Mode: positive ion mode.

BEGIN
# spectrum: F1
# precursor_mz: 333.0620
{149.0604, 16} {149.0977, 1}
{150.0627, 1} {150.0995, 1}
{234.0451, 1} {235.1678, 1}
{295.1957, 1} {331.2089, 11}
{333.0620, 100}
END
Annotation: [M+Na]+ of C12H14N4O4S, probably Sulfadimethoxine, COc1cc(NS(=O)(=O)c2ccc(N)cc2)nc(OC)n1. Another ion of the same compound would help confirm this. Estimated probability 0.76. RT 213 s.
Peaks: 149.0604 = C9H9O2+ | 333.0620 = C12H14N4NaO4S+ precursor

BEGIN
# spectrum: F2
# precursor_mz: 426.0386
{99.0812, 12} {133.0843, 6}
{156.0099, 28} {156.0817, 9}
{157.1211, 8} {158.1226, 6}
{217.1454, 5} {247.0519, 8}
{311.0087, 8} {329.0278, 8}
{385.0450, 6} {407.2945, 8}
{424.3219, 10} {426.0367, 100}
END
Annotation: Fragments with one fitting formula: 156.0817 C11H10N+, 99.0812 C6H11O+. Formula: undetermined. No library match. RT 217 s.

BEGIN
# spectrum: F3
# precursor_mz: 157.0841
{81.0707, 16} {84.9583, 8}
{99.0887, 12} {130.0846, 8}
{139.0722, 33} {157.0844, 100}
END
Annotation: Likely formula C6H14O3 ([M+Na]+, ion C6H14NaO3+). This scan alone may not settle the call. Estimated probability 0.71. RT 238 s.
Peaks: 81.0707 = C6H9+ | 139.0722 = C6H12NaO2+ | 157.0844 = C6H14NaO3+ precursor
Ranked candidates for C6H14O3 [M+Na]+: Diglyme, COCCOCCOC, p=0.30 | 2-(2-Ethoxyethoxy)ethanol, CCOCCOCCO, p=0.20 | none of these, p=0.50

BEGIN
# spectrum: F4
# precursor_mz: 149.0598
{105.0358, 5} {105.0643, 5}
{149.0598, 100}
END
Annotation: Tentative composition C9H9O2+. May be an in-source fragment. RT 248 s.

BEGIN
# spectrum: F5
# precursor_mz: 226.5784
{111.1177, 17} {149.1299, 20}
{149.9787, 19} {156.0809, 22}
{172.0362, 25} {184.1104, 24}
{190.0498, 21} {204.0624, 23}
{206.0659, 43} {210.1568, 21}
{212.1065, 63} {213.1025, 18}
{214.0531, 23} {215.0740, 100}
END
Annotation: Formula: undetermined. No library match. RT 316 s.

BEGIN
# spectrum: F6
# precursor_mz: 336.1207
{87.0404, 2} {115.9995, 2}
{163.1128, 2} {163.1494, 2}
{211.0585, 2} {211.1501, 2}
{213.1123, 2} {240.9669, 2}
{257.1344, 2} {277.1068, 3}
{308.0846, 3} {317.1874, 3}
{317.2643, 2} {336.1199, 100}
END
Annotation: Fragments with one fitting formula: 163.1128 C11H15O+. Formula: undetermined. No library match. RT 336 s.

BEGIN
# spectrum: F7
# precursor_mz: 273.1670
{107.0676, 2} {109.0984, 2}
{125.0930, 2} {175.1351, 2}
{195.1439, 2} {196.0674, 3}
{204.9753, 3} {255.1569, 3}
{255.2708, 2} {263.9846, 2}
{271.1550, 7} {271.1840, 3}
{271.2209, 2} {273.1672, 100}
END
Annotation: Mass differences fit H2O to 255.1569. Formula: undetermined. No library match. RT 414 s.

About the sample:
MS platform: maXis
Preparation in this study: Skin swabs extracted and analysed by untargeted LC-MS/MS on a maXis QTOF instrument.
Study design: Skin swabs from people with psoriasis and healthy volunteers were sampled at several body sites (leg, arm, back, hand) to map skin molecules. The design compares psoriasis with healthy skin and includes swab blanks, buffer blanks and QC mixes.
Sample metadata: run type: pooled QC
Data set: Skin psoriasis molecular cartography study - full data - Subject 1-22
Tags: Skin, Psoriasis
